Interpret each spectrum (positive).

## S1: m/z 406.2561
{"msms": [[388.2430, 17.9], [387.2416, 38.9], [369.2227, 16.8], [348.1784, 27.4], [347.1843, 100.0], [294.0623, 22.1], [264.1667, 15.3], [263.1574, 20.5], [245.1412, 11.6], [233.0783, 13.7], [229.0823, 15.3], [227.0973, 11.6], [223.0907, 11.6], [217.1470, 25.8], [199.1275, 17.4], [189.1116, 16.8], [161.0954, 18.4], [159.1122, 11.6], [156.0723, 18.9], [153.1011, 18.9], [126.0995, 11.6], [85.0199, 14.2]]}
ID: Ion formula probably C21H37NNaO5+. This ion alone may not settle the call. Estimated probability 0.79. tR 252 s.
Peaks: 189.1116: C9H17O4+; 233.0783: C11H14NaO4+ (loss of C10H23NO); 245.1412: C12H21O5+ (loss of C9H16NNa); 347.1843: C18H28NaO5+ (loss of C3H9N); 348.1784: C17H27NNaO5+ (loss of C4H10)

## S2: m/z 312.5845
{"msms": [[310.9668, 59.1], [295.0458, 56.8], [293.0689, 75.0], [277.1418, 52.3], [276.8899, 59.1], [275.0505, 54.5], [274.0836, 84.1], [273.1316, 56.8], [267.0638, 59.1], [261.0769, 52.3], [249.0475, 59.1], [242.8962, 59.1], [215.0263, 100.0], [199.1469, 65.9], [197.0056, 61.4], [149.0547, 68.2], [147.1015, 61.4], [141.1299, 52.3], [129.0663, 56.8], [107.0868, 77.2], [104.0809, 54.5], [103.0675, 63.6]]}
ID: Small ions: 107.0868 C8H11+, 104.0809 C3H10N3O+. tR 198 s.

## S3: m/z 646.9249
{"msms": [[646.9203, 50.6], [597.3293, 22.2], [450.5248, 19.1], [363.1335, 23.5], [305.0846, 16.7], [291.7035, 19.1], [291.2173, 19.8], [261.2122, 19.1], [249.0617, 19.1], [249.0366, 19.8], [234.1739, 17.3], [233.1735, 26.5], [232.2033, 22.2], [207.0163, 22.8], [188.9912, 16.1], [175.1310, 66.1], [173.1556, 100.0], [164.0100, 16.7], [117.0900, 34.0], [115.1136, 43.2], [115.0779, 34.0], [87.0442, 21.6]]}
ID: Small ions: 173.1556 C10H21O2+, 115.1136 C7H15O+, 87.0442 C4H7O2+. tR 534 s.

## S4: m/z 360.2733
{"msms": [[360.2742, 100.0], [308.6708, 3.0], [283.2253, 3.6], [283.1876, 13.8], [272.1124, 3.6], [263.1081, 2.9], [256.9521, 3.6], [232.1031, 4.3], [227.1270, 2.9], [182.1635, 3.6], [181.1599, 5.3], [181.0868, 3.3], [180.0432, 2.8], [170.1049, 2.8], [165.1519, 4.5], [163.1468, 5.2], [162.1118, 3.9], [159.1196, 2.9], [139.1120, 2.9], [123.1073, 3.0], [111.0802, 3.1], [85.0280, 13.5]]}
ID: Ion formula probably C19H38NO5+. tR 225 s.

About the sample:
Species: Homo sapiens
Instrument: maXis
Clinical group: healthy
Method: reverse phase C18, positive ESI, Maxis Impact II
Time: Week 6
Material: skin swab, armpit
Data set: Lululemon clothes study
